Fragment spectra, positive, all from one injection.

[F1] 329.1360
strong (>30%): 105.0334 [C7H5O+] 119.0484 [C8H7O+] 149.0585 [C9H9O2+ loss of C10H12O3] 163.0740 [C10H11O2+ loss of C9H10O3]
medium (5-30%): 91.0547 [C7H7+] 120.0528 150.0624 164.0778
weak (<5%): 106.0359
Call: [M+H]+ of C19H20O5; best candidate, uncertain: 2-(2-benzoyloxyethoxy)ethyl 4-methylbenzoate, Cc1ccc(C(=O)OCCOCCOC(=O)c2ccccc2)cc1. Likely class: Benzene and substituted derivatives. Observed at 6.4 min.
Ranked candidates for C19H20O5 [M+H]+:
2-(2-benzoyloxyethoxy)ethyl 4-methylbenzoate, Cc1ccc(C(=O)OCCOCCOC(=O)c2ccccc2)cc1 (62%)
not listed (38%)

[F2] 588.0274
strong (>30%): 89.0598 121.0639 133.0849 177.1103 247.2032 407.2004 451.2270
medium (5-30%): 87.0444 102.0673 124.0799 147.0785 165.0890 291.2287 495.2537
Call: Fragments with one fitting formula: 89.0598 C4H9O2+, 87.0444 C4H7O2+. Often a marker: 89.0598 (polyethylene glycol unit); isomers are possible. Observed at 6.9 min.

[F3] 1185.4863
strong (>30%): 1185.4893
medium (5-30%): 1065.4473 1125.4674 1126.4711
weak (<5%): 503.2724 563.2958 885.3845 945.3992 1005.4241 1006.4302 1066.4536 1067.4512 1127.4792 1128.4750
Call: Neutral losses: C2H4O2 to 1125.4674, C6H12O6 to 1005.4241. Observed at 6.3 min.

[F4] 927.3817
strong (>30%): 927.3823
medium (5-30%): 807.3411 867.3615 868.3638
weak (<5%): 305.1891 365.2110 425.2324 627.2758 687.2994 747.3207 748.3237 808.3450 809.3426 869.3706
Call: Neutral losses: C2H4O2 to 867.3615, C6H12O6 to 747.3207. Observed at 5.9 min.

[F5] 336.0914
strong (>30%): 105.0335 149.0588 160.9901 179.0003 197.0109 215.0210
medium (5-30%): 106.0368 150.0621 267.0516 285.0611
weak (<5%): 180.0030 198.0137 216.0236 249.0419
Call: Likely calcium adduct ion: CaC11H22NO8+. Observed at 6.2 min.

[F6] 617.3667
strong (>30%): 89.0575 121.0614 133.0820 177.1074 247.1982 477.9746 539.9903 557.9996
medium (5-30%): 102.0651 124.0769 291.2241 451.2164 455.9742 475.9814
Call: No annotation. Observed at 6.9 min.

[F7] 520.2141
strong (>30%): 149.0589 [C9H9O2+]
medium (5-30%): 105.0333 [C7H5O+] 150.0621 193.0847 [C11H13O3+]
weak (<5%): 99.0444 [C5H7O2+] 157.0849 184.0739 261.1073 262.9944 305.0954 333.0920 337.1239 517.3062 518.3060
Call: C26H34NO10+; most likely C26H30O10 as [M+NH4]+. No structure assigned. A better scan would help confirm this. Observed at 6.2 min.
Ranked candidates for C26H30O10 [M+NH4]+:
O=C(CCC(=O)OCCOCCOC(=O)c1ccccc1)OCCOCCOC(=O)c1ccccc1 (in silico) (19%)
not listed (81%)

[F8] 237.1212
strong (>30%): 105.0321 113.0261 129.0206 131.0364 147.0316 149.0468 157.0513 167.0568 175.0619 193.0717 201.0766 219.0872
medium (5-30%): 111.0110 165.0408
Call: Formula candidates: C12H17N2O3+ (score 0.11, explains 78%). Observed at 6.7 min.

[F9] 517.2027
strong (>30%): 149.0586 [C9H9O2+]
medium (5-30%): 105.0325 [C7H5O+] 150.0618
weak (<5%): 113.0592 [C6H9O2+] 193.0848 [C11H13O3+] 233.0762 351.1437
Call: Best ion formula, uncertain: C27H33O10+. Likely class: Benzene and substituted derivatives. Observed at 6.5 min.

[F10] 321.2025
strong (>30%): 133.0648 [C9H9O+ loss of C5H20N2O5] 151.0745 [C9H11O2+ loss of C5H18N2O4] 161.0582 176.0815 177.0907 [C11H13O2+ loss of C3H16N2O4] 321.2011 [C14H29N2O6+ precursor]
medium (5-30%): 105.0706 [C8H9+] 107.0489 [C7H7O+] 188.0846 197.0100 215.0228 227.0594 245.0728 259.1670 [C12H23N2O4+ loss of C2H6O2]
Call: Best ion formula, uncertain: C14H29N2O6+. This spectrum alone may not be enough to confirm it. Observed at 5.9 min.

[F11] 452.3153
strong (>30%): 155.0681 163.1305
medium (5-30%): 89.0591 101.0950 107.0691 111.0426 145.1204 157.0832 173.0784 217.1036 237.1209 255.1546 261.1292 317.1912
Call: Fragments with one fitting formula: 107.0691 C4H11O3+, 89.0591 C4H9O2+. Often a marker: 89.0591 (polyethylene glycol unit); isomers are possible. Observed at 6.7 min.

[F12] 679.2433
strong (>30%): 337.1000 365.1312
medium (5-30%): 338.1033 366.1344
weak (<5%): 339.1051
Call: Formula candidates: C29H43O18+ (score 0.43, explains 100%). Observed at 6.6 min.

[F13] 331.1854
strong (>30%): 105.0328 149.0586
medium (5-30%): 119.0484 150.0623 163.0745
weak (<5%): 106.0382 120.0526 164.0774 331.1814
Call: Best ion formula, uncertain: C18H28NaO4+. This ion alone may not settle the call. Observed at 6.4 min.

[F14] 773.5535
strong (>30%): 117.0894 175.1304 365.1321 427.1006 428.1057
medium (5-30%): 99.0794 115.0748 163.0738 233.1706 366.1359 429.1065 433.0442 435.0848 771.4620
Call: Best ion formula, uncertain: C39H81O14+. A better scan would help confirm this. Much of the strong signal is not assigned to this ion. Observed at 6.6 min.

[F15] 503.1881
strong (>30%): 149.0588 [C9H9O2+]
medium (5-30%): 105.0332 [C7H5O+] 150.0620
weak (<5%): 99.0443 193.0846 [C11H13O3+] 337.1255
Call: Composition C26H31O10+; not identified further. A better scan would help confirm this. Observed at 6.2 min.

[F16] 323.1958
strong (>30%): 136.9986 [C3H6O4P+ loss of C12H26O]
medium (5-30%): 109.0040 [C2H6O3P+] 155.0093 [C3H8O5P+ loss of C12H24]
weak (<5%): 138.0019 211.0685
Call: [M+H]+ of C15H31O5P, probably butyl 3-dibutoxyphosphorylpropanoate, CCCCOC(=O)CCP(=O)(OCCCC)OCCCC. Likely class: Organic phosphonic acids and derivatives. Observed at 6.5 min.
Ranked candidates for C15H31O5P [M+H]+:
butyl 3-dibutoxyphosphorylpropanoate, CCCCOC(=O)CCP(=O)(OCCCC)OCCCC (72%)
not listed (28%)

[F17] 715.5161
strong (>30%): 117.0906 [C6H13O2+] 175.1311
medium (5-30%): 115.0754 [C6H11O2+] 157.1001 [C12H13+] 158.1044 187.1112 [C13H15O+] 233.1749 [C12H25O4+] 239.0803 240.0827 337.1030 373.2195 399.0742 399.2095 713.4180
Call: Tentatively PPG (12), CC(O)COC(C)COC(C)COC(C)COC(C)COC(C)COC(C)COC(C)COC(C)COC(C)COC(C)COC(C)CO or a related isomer (C36H74O13, [M+H]+). Observed at 6.3 min.
Ranked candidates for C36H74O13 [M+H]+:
PPG (12), CC(O)COC(C)COC(C)COC(C)COC(C)COC(C)COC(C)COC(C)COC(C)COC(C)COC(C)COC(C)CO (37%)
not listed (63%)

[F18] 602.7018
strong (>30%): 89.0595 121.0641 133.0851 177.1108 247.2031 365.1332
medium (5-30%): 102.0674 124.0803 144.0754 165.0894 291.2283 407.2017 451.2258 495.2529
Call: Fragments with one fitting formula: 144.0754 C5H10N3O2+, 89.0595 C4H9O2+. Often a marker: 89.0595 (polyethylene glycol unit); isomers are possible. Observed at 6.9 min.

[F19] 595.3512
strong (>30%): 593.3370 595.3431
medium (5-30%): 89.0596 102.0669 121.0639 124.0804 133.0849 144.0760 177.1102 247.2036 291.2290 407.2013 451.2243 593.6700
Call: Fragments with one fitting formula: 89.0596 C4H9O2+. Often a marker: 89.0596 (polyethylene glycol unit); isomers are possible. Observed at 6.9 min.

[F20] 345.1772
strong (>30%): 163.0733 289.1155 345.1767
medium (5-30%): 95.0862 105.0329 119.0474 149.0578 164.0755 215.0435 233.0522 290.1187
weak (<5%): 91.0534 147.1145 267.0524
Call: Neutral losses: C4H8 to 289.1155. Observed at 6.5 min.

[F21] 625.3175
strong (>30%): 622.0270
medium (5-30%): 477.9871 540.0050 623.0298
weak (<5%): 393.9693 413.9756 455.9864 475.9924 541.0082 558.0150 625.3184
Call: Best ion formula, uncertain: C30H50NaO12+. This ion alone may not settle the call. Much of the strong signal is not assigned to this ion. Observed at 5.9 min.

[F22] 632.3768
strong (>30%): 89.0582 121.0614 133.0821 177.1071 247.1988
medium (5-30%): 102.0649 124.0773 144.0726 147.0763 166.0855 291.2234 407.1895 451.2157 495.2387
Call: Fragments with one fitting formula: 102.0649 C3H8N3O+, 89.0582 C4H9O2+. Often a marker: 89.0582 (polyethylene glycol unit); isomers are possible. Observed at 6.9 min.

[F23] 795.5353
strong (>30%): 795.5367
weak (<5%): 183.1156 265.0956 [C10H17O8+] 337.0988 377.2158
Call: Best ion formula, uncertain: C39H80NaO14+. This ion alone may not settle the call. Observed at 6.5 min.

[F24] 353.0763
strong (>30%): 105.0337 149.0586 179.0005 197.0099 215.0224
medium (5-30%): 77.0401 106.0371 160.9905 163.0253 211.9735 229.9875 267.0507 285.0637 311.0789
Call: [M+K]+ of C18H18O5, probably Diethylene glycol dibenzoate, O=C(OCCOCCOC(=O)c1ccccc1)c1ccccc1. Much of the strong signal is not assigned to this ion. Observed at 6.1 min.

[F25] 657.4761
strong (>30%): 117.0907 [C6H13O2+] 175.1319 [C9H19O3+]
medium (5-30%): 99.0807 [C6H11O+] 115.0741 [C6H11O2+] 190.9527 195.9601 227.1275 [C12H19O4+] 233.1738 [C12H25O4+] 311.1265 323.1173 341.1912 351.1818 [C19H27O6+] 369.1902 515.2672
Call: [M+H]+ of C33H68O12, probably PPG (11), CC(O)COC(C)COC(C)COC(C)COC(C)COC(C)COC(C)COC(C)COC(C)COC(C)COC(C)CO. Likely class: Organooxygen compounds. A better scan would help confirm this. Observed at 6.0 min.
Ranked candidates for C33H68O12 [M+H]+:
PPG (11), CC(O)COC(C)COC(C)COC(C)COC(C)COC(C)COC(C)COC(C)COC(C)COC(C)COC(C)CO (75%)
not listed (25%)

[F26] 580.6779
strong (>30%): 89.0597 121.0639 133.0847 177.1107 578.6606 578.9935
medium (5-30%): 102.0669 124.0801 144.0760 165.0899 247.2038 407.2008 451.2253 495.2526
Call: Fragments with one fitting formula: 89.0597 C4H9O2+. Often a marker: 89.0597 (polyethylene glycol unit); isomers are possible. Observed at 6.9 min.

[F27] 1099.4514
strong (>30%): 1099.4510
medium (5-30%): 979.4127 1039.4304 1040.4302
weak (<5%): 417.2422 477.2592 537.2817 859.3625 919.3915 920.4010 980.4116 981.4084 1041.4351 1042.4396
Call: Neutral losses: C2H4O2 to 1039.4304, C6H12O6 to 919.3915. Observed at 6.2 min.

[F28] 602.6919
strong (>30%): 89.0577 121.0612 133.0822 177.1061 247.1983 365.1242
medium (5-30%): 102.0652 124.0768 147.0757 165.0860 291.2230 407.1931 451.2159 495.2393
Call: No annotation. Observed at 6.9 min.

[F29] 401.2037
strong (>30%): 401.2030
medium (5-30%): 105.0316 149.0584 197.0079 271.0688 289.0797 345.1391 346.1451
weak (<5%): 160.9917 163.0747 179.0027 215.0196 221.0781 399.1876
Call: Neutral losses: C4H8 to 345.1391. Observed at 6.4 min.

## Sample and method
Acquired on: maXis
This injection: material: swab
Study: International Space Station Swab Testing - Maxis
Keywords: International Space Station, ISS, Swabs, Test
